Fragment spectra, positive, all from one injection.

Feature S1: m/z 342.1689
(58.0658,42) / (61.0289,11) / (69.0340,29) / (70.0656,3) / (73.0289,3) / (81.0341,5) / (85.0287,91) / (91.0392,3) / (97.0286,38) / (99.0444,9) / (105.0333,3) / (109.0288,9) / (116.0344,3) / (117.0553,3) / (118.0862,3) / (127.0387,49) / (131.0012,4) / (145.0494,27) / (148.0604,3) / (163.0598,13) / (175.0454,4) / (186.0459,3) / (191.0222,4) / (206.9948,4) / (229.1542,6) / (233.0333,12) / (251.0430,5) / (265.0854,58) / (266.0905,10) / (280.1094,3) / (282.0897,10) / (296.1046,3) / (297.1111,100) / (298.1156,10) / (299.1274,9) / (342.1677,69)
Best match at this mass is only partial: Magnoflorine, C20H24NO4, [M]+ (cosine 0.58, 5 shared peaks). Candidate ion formulas, none certain: C20H24NO4+ 0.88. If C20H24NO4+: peaks explained: 299.1274 C18H19O4+, 297.1111 C18H17O4+, 265.0854 C17H13O3+, 145.0494 C6H9O4+, 127.0387 C6H7O3+, 109.0288 C6H5O2+, 99.0444 C5H7O2+, 97.0286 C5H5O2+, 85.0287 C4H5O2+, 81.0341 C5H5O+, 69.0340 C4H5O+, 61.0289 C2H5O2+, 58.0658 C3H8N+. Losses from the precursor: C2H7N to 297.1111. RT = 1.7 min

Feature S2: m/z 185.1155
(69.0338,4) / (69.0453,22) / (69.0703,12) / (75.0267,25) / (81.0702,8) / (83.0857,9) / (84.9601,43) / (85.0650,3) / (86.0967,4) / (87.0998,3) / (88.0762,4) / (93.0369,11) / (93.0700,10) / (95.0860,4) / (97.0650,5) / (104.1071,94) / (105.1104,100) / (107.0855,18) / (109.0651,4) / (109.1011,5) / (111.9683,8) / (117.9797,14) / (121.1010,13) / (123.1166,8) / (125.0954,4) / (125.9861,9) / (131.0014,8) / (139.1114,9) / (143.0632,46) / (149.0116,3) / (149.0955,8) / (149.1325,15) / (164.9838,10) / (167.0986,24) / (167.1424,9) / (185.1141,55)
Best ion formula, uncertain: C10H17O3+. This scan alone may not settle the call. Much of the strong signal is not assigned to this ion. RT = 1.7 min

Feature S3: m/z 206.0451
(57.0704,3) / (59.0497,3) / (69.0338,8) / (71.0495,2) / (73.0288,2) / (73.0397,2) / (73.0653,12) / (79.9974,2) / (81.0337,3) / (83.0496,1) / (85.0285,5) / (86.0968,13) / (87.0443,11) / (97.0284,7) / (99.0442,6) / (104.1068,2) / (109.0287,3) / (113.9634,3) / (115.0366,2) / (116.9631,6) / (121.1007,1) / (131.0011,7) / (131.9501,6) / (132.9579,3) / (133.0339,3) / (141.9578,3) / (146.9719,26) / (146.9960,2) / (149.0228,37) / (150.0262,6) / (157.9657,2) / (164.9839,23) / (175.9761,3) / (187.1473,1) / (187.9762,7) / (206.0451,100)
Best ion formula, uncertain: C5H13NNaO4S+. Estimated probability 0.78. RT = 1.7 min.
Peak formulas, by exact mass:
- 57.0704 C4H9+
- 59.0497 C3H7O+
- 69.0338 C4H5O+
- 71.0495 C4H7O+
- 73.0288 C3H5O2+
- 73.0653 C4H9O+
- 81.0337 C5H5O+
- 83.0496 C5H7O+
- 85.0285 C4H5O2+
- 86.0968 C5H12N+
- 87.0443 C4H7O2+
- 97.0284 C5H5O2+
- 99.0442 C5H7O2+
- 115.0366 C3H8NaO3+ (C2H5NOS lost)
- 146.9719 C2H4NaO4S+ (C3H9N lost)
- 206.0451 C5H13NNaO4S+ precursor

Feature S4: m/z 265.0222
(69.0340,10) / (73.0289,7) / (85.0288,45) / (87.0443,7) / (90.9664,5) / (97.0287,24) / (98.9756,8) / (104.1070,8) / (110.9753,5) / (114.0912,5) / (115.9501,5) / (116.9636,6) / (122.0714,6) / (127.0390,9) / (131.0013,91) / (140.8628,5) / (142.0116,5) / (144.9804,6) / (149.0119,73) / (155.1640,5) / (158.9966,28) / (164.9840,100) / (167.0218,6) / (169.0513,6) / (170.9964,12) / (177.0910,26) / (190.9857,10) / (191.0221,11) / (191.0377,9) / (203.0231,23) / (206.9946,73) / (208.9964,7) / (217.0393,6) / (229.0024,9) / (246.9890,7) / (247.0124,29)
Likely metal adduct ion. Estimated probability 0.57. RT = 1.7 min

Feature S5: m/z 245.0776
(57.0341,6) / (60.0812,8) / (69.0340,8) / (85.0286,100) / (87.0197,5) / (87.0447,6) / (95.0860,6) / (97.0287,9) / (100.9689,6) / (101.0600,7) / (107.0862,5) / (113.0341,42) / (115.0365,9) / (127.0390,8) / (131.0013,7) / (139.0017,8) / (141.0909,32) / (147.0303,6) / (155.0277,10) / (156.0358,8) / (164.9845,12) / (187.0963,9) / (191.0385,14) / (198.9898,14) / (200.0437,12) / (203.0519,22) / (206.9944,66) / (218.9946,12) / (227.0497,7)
Best ion formula, uncertain: C12H14NaO4+. Much of the strong signal is not assigned to this ion. RT = 1.7 min

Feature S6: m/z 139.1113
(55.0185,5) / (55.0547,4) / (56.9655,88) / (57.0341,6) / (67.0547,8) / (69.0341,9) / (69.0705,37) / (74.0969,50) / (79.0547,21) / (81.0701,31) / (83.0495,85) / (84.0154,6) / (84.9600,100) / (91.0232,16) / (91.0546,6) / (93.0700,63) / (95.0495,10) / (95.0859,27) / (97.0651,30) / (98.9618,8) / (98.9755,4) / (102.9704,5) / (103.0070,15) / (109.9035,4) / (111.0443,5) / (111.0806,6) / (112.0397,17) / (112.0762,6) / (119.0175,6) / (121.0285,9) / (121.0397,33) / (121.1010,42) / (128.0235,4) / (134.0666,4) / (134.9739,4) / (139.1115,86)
Ion formula C9H15O+; adduct and structure open. Estimated probability 1.00. RT = 1.7 min.
Structure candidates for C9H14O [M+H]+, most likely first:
- 0.14 Trans,cis-2,6-Nonadienal, CCC=CCCC=CC=O
- 0.05 7-methyloct-6-en-1-yn-3-ol, C#CC(O)CCC=C(C)C
- 0.05 CC(C)C1C=CC(=O)CC1
- 0.76 other
Peak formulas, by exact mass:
- 55.0185 C3H3O+ (C6H12 lost)
- 55.0547 C4H7+ (C5H8O lost)
- 57.0341 C3H5O+ (C6H10 lost)
- 67.0547 C5H7+ (C4H8O lost)
- 69.0341 C4H5O+ (C5H10 lost)
- 69.0705 C5H9+ (C4H6O lost)
- 79.0547 C6H7+ (C3H8O lost)
- 81.0701 C6H9+ (C3H6O lost)
- 83.0495 C5H7O+ (C4H8 lost)
- 91.0546 C7H7+ (C2H8O lost)
- 93.0700 C7H9+ (C2H6O lost)
- 95.0495 C6H7O+ (C3H8 lost)
- 95.0859 C7H11+ (C2H4O lost)
- 97.0651 C6H9O+ (C3H6 lost)
- 111.0806 C7H11O+ (C2H4 lost)
- 121.1010 C9H13+ (H2O lost)
- 139.1115 C9H15O+ precursor

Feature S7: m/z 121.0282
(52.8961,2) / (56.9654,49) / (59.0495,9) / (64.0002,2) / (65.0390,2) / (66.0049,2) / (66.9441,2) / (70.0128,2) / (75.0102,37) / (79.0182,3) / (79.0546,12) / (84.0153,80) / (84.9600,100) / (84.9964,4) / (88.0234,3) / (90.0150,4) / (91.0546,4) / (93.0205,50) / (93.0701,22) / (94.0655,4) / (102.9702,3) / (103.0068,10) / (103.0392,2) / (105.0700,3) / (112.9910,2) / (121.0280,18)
Reads as calcium adduct ion (CaCH9N2O2+). Estimated probability 0.56. RT = 1.7 min

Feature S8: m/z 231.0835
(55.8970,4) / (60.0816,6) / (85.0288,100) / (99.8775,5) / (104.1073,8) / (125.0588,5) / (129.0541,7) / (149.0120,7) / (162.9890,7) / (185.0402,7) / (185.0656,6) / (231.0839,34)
[M+Na]+ of C8H16O6; a weak lead is Eleutheroside C, CCOC1OC(CO)C(O)C(O)C1O or something close to it. Estimated probability 0.65. RT = 1.7 min.
Structure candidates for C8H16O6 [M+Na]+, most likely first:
- 0.65 Eleutheroside C, CCOC1OC(CO)C(O)C(O)C1O
- 0.35 other
Peak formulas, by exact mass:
- 85.0288 C4H5O2+
- 125.0588 C7H9O2+
- 129.0541 C6H9O3+
- 231.0839 C8H16NaO6+ precursor

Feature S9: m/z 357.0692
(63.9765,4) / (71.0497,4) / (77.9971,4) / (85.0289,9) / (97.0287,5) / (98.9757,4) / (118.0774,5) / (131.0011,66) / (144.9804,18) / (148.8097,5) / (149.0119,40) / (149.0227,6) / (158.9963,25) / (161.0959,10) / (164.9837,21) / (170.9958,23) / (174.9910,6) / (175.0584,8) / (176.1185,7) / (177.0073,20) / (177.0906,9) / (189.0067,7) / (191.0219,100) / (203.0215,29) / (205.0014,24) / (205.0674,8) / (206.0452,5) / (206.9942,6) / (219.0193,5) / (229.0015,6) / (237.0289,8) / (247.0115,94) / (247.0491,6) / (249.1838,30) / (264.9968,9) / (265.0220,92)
Candidate ion formulas, none certain: C13H19NaO8P+ 0.12. Losses from the precursor: C6H12O6 to 177.0073. Small ions: 85.0289 C4H5O2+. RT = 1.7 min

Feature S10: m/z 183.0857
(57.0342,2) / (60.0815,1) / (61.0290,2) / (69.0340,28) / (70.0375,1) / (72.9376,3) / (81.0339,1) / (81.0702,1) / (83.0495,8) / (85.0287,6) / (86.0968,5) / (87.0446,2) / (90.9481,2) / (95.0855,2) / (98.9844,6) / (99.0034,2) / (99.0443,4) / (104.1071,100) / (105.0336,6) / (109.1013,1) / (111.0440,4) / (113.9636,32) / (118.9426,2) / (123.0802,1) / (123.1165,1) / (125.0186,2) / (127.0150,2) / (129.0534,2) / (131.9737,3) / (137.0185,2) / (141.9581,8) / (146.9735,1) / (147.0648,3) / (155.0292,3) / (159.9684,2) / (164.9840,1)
Ion formula C6H15O6+; adduct and structure open. Much of the strong signal is not assigned to this ion. RT = 1.8 min

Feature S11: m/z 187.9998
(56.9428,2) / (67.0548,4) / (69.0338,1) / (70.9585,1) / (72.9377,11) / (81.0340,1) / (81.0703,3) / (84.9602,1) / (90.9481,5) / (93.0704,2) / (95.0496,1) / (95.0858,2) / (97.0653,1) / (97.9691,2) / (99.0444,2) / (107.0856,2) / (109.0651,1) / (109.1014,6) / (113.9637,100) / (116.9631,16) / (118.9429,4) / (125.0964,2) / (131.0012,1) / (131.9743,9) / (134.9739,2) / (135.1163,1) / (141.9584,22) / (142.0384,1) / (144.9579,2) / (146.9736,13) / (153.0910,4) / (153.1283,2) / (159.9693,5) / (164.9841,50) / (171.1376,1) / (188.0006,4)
Reads as iron adduct ion (FeC5H10NO3+). Estimated probability 0.91. RT = 1.8 min

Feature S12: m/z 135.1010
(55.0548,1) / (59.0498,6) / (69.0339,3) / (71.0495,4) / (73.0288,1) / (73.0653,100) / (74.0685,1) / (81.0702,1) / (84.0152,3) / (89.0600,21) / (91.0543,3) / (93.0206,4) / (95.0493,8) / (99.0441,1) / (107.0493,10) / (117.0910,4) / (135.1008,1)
[M+H]+ of C6H14O3, probably 2-(2-Ethoxyethoxy)ethanol, CCOCCOCCO. Estimated probability 0.77. RT = 1.8 min.
Structure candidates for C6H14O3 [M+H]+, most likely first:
- 0.77 2-(2-Ethoxyethoxy)ethanol, CCOCCOCCO
- 0.23 other
Peak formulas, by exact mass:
- 59.0498 C3H7O+ (C3H8O2 lost)
- 73.0653 C4H9O+ (C2H6O2 lost)
- 89.0600 C4H9O2+ (C2H6O lost)
- 135.1008 C6H15O3+ precursor

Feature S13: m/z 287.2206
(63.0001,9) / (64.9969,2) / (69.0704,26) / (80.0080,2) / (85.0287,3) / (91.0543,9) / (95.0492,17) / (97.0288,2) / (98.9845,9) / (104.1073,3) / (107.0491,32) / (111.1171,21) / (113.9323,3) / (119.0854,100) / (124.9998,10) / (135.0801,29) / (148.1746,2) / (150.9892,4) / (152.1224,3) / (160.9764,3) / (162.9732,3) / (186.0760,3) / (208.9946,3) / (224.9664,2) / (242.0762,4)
[M+H]+ of C16H30O4, probably 2,2,4-Trimethyl-1,3-pentadienol diisobutyrate, CC(C)C(=O)OCC(C)(C)C(OC(=O)C(C)C)C(C)C. Estimated probability 0.80. RT = 1.8 min.
Structure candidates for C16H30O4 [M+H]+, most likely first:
- 0.80 2,2,4-Trimethyl-1,3-pentadienol diisobutyrate, CC(C)C(=O)OCC(C)(C)C(OC(=O)C(C)C)C(C)C
- 0.20 other
Peak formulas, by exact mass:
- 69.0704 C5H9+
- 91.0543 C7H7+
- 95.0492 C6H7O+
- 107.0491 C7H7O+
- 111.1171 C8H15+
- 119.0854 C9H11+
- 135.0801 C9H11O+

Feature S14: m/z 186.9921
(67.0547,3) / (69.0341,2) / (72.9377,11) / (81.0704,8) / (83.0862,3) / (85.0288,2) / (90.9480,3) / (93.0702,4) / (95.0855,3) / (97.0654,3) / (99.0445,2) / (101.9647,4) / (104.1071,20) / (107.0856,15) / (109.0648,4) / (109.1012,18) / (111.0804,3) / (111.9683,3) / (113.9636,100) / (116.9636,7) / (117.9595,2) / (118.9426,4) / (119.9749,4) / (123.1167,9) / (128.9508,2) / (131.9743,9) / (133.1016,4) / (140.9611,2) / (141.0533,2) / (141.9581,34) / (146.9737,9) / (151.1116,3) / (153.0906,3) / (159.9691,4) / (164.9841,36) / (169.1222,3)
Likely inorganic or metal-containing ion. Estimated probability 0.80. RT = 1.8 min

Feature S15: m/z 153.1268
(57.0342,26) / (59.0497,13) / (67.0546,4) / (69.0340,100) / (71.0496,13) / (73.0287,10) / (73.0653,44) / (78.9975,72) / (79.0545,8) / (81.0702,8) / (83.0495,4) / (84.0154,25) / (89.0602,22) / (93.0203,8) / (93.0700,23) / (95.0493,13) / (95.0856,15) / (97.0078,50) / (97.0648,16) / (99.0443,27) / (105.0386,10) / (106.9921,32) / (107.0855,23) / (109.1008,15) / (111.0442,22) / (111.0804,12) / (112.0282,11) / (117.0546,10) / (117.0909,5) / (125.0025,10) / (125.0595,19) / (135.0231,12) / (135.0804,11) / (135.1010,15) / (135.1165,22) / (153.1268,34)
Best ion formula, uncertain: C10H17O+. RT = 1.8 min

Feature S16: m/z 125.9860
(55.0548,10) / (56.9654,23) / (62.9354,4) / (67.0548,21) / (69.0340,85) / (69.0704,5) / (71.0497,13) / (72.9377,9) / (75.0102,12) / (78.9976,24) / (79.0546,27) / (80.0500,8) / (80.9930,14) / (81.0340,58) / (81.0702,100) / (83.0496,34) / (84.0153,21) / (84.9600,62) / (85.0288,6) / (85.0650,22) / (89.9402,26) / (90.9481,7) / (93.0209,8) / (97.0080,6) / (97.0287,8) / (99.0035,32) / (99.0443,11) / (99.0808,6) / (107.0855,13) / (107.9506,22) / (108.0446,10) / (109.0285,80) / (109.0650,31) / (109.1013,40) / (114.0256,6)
No confident match or formula. RT = 1.8 min

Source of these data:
The study covers: Bacteria, Fungi
MS platform: Q Exactive Plus
Study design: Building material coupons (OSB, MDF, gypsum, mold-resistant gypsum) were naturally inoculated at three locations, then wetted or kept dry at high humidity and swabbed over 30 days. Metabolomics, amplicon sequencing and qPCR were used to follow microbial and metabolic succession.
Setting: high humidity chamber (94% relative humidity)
Material: building material coupon swab
Study: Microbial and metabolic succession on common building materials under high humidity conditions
Keywords: metabolomics, built environment
